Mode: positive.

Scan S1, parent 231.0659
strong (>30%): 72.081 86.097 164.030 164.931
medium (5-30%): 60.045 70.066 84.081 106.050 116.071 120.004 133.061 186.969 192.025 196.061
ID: Small ions: 116.071 C5H10NO2+, 106.050 C3H8NO3+, 86.097 C5H12N+, 84.081 C5H10N+, 72.081 C4H10N+, 70.066 C4H8N+, 60.045 C2H6NO+. No confident formula. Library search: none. RT 0.3 min.

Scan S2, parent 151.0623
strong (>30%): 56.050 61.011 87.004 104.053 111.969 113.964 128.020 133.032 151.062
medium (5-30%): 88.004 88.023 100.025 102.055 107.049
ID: Tentative composition C6H7N4O+. This spectrum alone may not be enough to confirm it. Some main peaks are unassigned, so the spectrum may be mixed. RT 0.6 min.

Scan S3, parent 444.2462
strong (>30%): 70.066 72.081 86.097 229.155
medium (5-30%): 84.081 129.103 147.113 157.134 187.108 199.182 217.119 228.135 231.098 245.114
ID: Tentative composition C19H34N5O7+. Another ion of the same compound would help confirm this. (p = 0.52). RT 1.5 min.
Annotated peaks: m/z 70.066 C4H8N+; m/z 72.081 C4H10N+; m/z 84.081 C5H10N+; m/z 86.097 C5H12N+; m/z 129.103 C6H13N2O+; m/z 147.113 C6H15N2O2+; m/z 157.134 C8H17N2O+; m/z 187.108 C8H15N2O3+; m/z 199.182 C11H23N2O+; m/z 217.119 C9H17N2O4+; m/z 228.135 C10H18N3O3+; m/z 229.155 C11H21N2O3+; m/z 231.098 C9H15N2O5+; m/z 245.114 C10H17N2O5+

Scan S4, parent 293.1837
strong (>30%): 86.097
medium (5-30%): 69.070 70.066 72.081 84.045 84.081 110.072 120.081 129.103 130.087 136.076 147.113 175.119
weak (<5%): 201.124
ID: Small ions: 147.113 C6H15N2O2+, 130.087 C6H12NO2+, 129.103 C6H13N2O+, 86.097 C5H12N+, 84.081 C5H10N+, 84.045 C4H6NO+, 72.081 C4H10N+, 70.066 C4H8N+, 69.070 C5H9+. No confident formula. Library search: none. RT 1.6 min.

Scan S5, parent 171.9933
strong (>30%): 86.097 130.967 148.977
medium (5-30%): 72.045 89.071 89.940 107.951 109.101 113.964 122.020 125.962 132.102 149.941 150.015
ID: Reads as inorganic or metal-containing ion. (p = 0.80). RT 2.0 min.

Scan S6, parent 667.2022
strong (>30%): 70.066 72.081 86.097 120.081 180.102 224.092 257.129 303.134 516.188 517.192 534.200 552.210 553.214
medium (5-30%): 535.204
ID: Small ions: 120.081 C8H10N+, 86.097 C5H12N+, 72.081 C4H10N+, 70.066 C4H8N+. No confident formula. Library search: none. RT 3.0 min.

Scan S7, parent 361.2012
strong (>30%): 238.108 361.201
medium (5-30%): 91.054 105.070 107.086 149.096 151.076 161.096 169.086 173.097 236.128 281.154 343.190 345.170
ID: Ion formula C21H29O5+; adduct and structure open. (p = 0.98). RT 3.4 min.
Annotated peaks: m/z 91.054 C7H7+; m/z 105.070 C8H9+; m/z 107.086 C8H11+; m/z 149.096 C10H13O+; m/z 151.076 C9H11O2+; m/z 161.096 C11H13O+; m/z 169.086 C9H13O3+; m/z 173.097 C12H13O+; m/z 281.154 C19H21O2+; m/z 343.190 C21H27O4+; m/z 345.170 C20H25O5+; m/z 361.201 C21H29O5+ precursor
Structure candidates for C21H28O5 [M+H]+, most likely first: CC12OCC3OC4=C5CC=C6CC(O)C(O)CC6(C)C5CCC4(CO1)C32, p=0.08; CC1OC2C(=O)C3C(CC=C4CC(O)C(O)CC43C)C3C(=O)CC1C23C, p=0.05; none of these, p=0.87

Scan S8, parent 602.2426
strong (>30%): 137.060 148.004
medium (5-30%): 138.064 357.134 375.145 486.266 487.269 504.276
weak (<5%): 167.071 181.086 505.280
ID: Tentatively taurodeoxycholic acid 3-sulfate, CC(CCC(=O)NCCS(=O)(=O)O)C1CCC2C3CCC4CC(OS(=O)(=O)O)CCC4(C)C3CC(O)C12C or a related isomer (C26H45NO9S2, [M+Na]+). This scan alone may not settle the call. (p = 0.70). RT 3.6 min.
Annotated peaks: m/z 137.060 C8H9O2+; m/z 148.004 C2H7NNaO3S+; m/z 167.071 C9H11O3+; m/z 181.086 C10H13O3+; m/z 375.145 C15H28NaO7S+; m/z 486.266 C25H42O7S+•; m/z 504.276 C26H43NNaO5S+
Structure candidates for C26H45NO9S2 [M+Na]+, most likely first: taurodeoxycholic acid 3-sulfate, CC(CCC(=O)NCCS(=O)(=O)O)C1CCC2C3CCC4CC(OS(=O)(=O)O)CCC4(C)C3CC(O)C12C, p=0.22; Taurochenodeoxycholic acid 3-sulfate, CC(CCC(=O)NCCS(=O)(=O)O)C1CCC2C3C(O)CC4CC(OS(=O)(=O)O)CCC4(C)C3CCC12C, p=0.05; Taurochenodeoxycholic acid 7-sulfate, CC(CCC(=O)NCCS(=O)(=O)O)C1CCC2C3C(OS(=O)(=O)O)CC4CC(O)CCC4(C)C3CCC12C, p=0.03; none of these, p=0.70

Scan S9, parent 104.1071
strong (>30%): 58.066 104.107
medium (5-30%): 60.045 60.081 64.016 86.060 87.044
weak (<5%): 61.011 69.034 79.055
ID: Tentatively Choline, C[N+](C)(C)CCO or a related isomer (C5H14NO, [M]+). Class: Organonitrogen compounds. (p = 0.67). RT 3.8 min.
Annotated peaks: m/z 58.066 C3H8N+; m/z 60.045 C2H6NO+; m/z 60.081 C3H10N+; m/z 104.107 C5H14NO+ precursor
Structure candidates for C5H14NO [M]+, most likely first: Choline, C[N+](C)(C)CCO, p=0.47; none of these, p=0.53

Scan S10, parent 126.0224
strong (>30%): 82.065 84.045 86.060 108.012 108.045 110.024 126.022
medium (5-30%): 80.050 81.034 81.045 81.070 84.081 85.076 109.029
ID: Ion formula C2H8NO3S+; adduct and structure open. Possibly formed in the source. Some main peaks are unassigned, so the spectrum may be mixed. RT 3.8 min.

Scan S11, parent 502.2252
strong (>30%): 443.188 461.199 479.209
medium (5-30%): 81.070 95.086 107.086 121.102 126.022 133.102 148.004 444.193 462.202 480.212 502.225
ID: Small ions: 133.102 C10H13+, 121.102 C9H13+, 107.086 C8H11+, 95.086 C7H11+, 81.070 C6H9+. No confident formula. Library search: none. RT 4.2 min.

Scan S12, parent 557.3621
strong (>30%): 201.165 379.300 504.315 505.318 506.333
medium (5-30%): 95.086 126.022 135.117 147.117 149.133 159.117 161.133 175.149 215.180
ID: C29H53N2O6S+; most likely C29H49NO6S as [M+NH4]+. No structure assigned. Class: Steroids and steroid derivatives. (p = 0.81). RT 4.5 min.
Annotated peaks: m/z 95.086 C7H11+; m/z 126.022 C2H8NO3S+; m/z 135.117 C10H15+; m/z 147.117 C11H15+; m/z 149.133 C11H17+; m/z 159.117 C12H15+; m/z 161.133 C12H17+; m/z 175.149 C13H19+; m/z 201.165 C15H21+; m/z 215.180 C16H23+; m/z 504.315 C29H46NO4S+

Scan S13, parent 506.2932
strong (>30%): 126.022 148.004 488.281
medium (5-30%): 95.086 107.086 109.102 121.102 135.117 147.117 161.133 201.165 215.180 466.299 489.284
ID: Likely Taurolithocholic acid, CC(CCC(=O)NCCS(=O)(=O)O)C1CCC2C3CCC4CC(O)CCC4(C)C3CCC12C or a close isomer (C26H45NO5S, [M+Na]+). Class: Steroids and steroid derivatives. (p = 0.84). RT 4.5 min.
Annotated peaks: m/z 95.086 C7H11+; m/z 107.086 C8H11+; m/z 109.102 C8H13+; m/z 121.102 C9H13+; m/z 126.022 C2H8NO3S+; m/z 135.117 C10H15+; m/z 147.117 C11H15+; m/z 148.004 C2H7NNaO3S+; m/z 161.133 C12H17+; m/z 201.165 C15H21+; m/z 215.180 C16H23+; m/z 488.281 C26H43NNaO4S+

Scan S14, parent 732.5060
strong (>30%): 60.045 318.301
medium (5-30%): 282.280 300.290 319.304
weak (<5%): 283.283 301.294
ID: Formula candidates: C42H70NO9+ 0.73. Top candidate: [M+H]+ of C42H69NO9. Assuming C42H70NO9+: assigned ions: 318.301 C18H40NO3+, 300.290 C18H38NO2+, 282.280 C18H36NO+, 60.045 C2H6NO+. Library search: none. RT 4.9 min.

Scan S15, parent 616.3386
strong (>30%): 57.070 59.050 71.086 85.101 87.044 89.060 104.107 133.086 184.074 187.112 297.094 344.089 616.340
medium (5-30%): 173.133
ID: Small ions: 173.133 C13H17+, 133.086 C6H13O3+, 104.107 C5H14NO+, 89.060 C4H9O2+, 87.044 C4H7O2+, 85.101 C6H13+, 71.086 C5H11+, 59.050 C3H7O+, 57.070 C4H9+. No confident formula. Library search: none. RT 5.5 min.

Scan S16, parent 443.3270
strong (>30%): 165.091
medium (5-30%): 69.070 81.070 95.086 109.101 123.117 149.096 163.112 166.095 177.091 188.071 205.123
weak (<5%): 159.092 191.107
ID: Formula candidates: C27H43N2O3+ 0.75. Top candidate: [M+H]+ of C27H42N2O3. Assuming C27H43N2O3+: fragment formulas: 205.123 C13H17O2+, 191.107 C12H15O2+, 188.071 C11H10NO2+, 177.091 C11H13O2+, 165.091 C10H13O2+, 163.112 C11H15O+, 159.092 C10H11N2+, 149.096 C10H13O+, 123.117 C9H15+, 109.101 C8H13+, 95.086 C7H11+, 81.070 C6H9+, 69.070 C5H9+. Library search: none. RT 5.7 min.

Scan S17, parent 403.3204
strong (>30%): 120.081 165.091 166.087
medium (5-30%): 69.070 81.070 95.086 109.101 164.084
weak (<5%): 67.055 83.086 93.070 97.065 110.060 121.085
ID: Small ions: 120.081 C8H10N+, 109.101 C8H13+, 95.086 C7H11+, 81.070 C6H9+, 69.070 C5H9+. No confident formula. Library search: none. RT 5.7 min.

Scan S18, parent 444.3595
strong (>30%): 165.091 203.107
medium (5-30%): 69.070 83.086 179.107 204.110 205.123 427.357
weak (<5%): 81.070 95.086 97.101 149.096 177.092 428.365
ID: Formula candidates: C27H46N3O2+ 0.88. Top candidate: [M+H]+ of C27H45N3O2. Assuming C27H46N3O2+: fragment formulas: 205.123 C13H17O2+, 203.107 C13H15O2+, 179.107 C11H15O2+, 165.091 C10H13O2+, 97.101 C7H13+, 95.086 C7H11+, 83.086 C6H11+, 81.070 C6H9+, 69.070 C5H9+. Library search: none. RT 5.9 min.

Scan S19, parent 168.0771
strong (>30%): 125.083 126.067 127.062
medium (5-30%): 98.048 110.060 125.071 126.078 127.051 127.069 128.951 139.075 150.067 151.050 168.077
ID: C7H10N3O2+; most likely C7H9N3O2 as [M+H]+. No structure assigned. (p = 0.90). RT 6.0 min.
Annotated peaks: m/z 110.060 C6H8NO+; m/z 125.071 C6H9N2O+; m/z 126.067 C5H8N3O+; m/z 127.051 C5H7N2O2+; m/z 150.067 C7H8N3O+; m/z 151.050 C7H7N2O2+; m/z 168.077 C7H10N3O2+ precursor

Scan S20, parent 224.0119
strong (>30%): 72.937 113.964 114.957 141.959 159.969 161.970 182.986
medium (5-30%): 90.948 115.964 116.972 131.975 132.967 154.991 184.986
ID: Reads as inorganic or metal-containing ion. (p = 0.80). RT 6.1 min.

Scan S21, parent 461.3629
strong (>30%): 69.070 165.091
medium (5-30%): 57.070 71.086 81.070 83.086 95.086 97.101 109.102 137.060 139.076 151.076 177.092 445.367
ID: Ion formula C29H49O4+; adduct and structure open. This scan alone may not settle the call. (p = 0.97). RT 6.1 min.
Annotated peaks: m/z 57.070 C4H9+; m/z 69.070 C5H9+; m/z 71.086 C5H11+; m/z 81.070 C6H9+; m/z 83.086 C6H11+; m/z 95.086 C7H11+; m/z 97.101 C7H13+; m/z 109.102 C8H13+; m/z 137.060 C8H9O2+; m/z 139.076 C8H11O2+; m/z 151.076 C9H11O2+; m/z 165.091 C10H13O2+; m/z 177.092 C11H13O2+

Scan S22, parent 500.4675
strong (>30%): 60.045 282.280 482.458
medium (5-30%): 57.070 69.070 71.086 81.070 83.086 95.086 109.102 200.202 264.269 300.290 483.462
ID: A weak lead: Cer 30:0;O3, C30H61NO4, [M+H]+. (p = 0.63). RT 6.2 min.
Annotated peaks: m/z 57.070 C4H9+; m/z 60.045 C2H6NO+; m/z 69.070 C5H9+; m/z 71.086 C5H11+; m/z 81.070 C6H9+; m/z 83.086 C6H11+; m/z 95.086 C7H11+; m/z 109.102 C8H13+; m/z 200.202 C12H26NO+; m/z 264.269 C18H34N+; m/z 282.280 C18H36NO+; m/z 300.290 C18H38NO2+; m/z 482.458 C30H60NO3+

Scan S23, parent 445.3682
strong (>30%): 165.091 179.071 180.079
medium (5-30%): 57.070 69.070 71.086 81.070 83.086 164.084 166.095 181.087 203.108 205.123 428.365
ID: C29H49O3+; most likely C29H48O3 as [M+H]+. No structure assigned. Class: Prenol lipids. (p = 0.71). RT 6.2 min.
Annotated peaks: m/z 57.070 C4H9+; m/z 69.070 C5H9+; m/z 71.086 C5H11+; m/z 81.070 C6H9+; m/z 83.086 C6H11+; m/z 164.084 C10H12O2+•; m/z 165.091 C10H13O2+; m/z 179.071 C10H11O3+; m/z 180.079 C10H12O3+•; m/z 181.087 C10H13O3+; m/z 203.108 C13H15O2+; m/z 205.123 C13H17O2+; m/z 428.365 C29H48O2+•
Structure candidates for C29H48O3 [M+H]+, most likely first: Cc1c(C)c2c(c(C=O)c1O)CCC(C)(CCCC(C)CCCC(C)CCCC(C)C)O2, p=0.05; Cc1c(C)c2c(c(C)c1O)C(=O)CC(C)(CCCC(C)CCCC(C)CCCC(C)C)O2, p=0.04; Cc1c(O)c(C=O)c(C)c2c1CCC(C)(CCCC(C)CCCC(C)CCCC(C)C)O2, p=0.04; none of these, p=0.87

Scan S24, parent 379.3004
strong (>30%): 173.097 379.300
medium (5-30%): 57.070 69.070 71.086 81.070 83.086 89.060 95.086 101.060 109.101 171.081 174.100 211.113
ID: Formula candidates: C27H39O+ 0.67. Assuming C27H39O+: assigned ions: 211.113 C15H15O+, 173.097 C12H13O+, 171.081 C12H11O+, 109.101 C8H13+, 95.086 C7H11+, 83.086 C6H11+, 81.070 C6H9+, 71.086 C5H11+, 69.070 C5H9+, 57.070 C4H9+. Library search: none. RT 6.3 min.

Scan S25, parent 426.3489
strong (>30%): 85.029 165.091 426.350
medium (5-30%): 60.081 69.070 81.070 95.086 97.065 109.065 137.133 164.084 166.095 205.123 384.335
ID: Small ions: 137.133 C10H17+, 109.065 C7H9O+, 97.065 C6H9O+, 95.086 C7H11+, 85.029 C4H5O2+, 81.070 C6H9+, 69.070 C5H9+, 60.081 C3H10N+. No confident formula. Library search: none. RT 6.4 min.

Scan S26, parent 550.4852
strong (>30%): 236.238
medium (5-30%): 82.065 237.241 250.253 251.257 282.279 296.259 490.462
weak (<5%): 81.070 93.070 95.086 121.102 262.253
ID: Small ions: 82.065 C5H8N+. Formula candidates: C34H64NO4+ 0.34. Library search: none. RT 6.7 min.

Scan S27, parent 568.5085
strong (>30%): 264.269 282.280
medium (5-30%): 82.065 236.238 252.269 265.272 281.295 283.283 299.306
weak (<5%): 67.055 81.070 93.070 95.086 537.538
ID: Probably Cer 38:5;O2, C38H67NO3, as [M+H-H2O]+. (p = 0.86). RT 6.8 min.
Annotated peaks: m/z 82.065 C5H8N+; m/z 95.086 C7H11+; m/z 236.238 C16H30N+; m/z 252.269 C17H34N+; m/z 264.269 C18H34N+; m/z 282.280 C18H36NO+

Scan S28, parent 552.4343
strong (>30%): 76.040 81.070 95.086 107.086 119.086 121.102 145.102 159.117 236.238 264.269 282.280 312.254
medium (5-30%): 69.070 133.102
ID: Small ions: 159.117 C12H15+, 145.102 C11H13+, 133.102 C10H13+, 121.102 C9H13+, 119.086 C9H11+, 107.086 C8H11+, 95.086 C7H11+, 81.070 C6H9+, 76.040 C2H6NO2+, 69.070 C5H9+. No confident formula. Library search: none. RT 7.1 min.

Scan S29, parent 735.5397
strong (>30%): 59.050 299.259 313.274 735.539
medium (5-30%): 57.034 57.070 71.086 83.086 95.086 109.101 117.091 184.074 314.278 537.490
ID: Small ions: 117.091 C6H13O2+, 109.101 C8H13+, 95.086 C7H11+, 83.086 C6H11+, 71.086 C5H11+, 59.050 C3H7O+, 57.070 C4H9+, 57.034 C3H5O+. No confident formula. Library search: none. RT 7.4 min.

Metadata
Organism or sample type: Mus musculus
Instrument: Q-Exactive
Material: feces
Genotype: Apoe knockout
Project: ApoEKO IHC mousegut
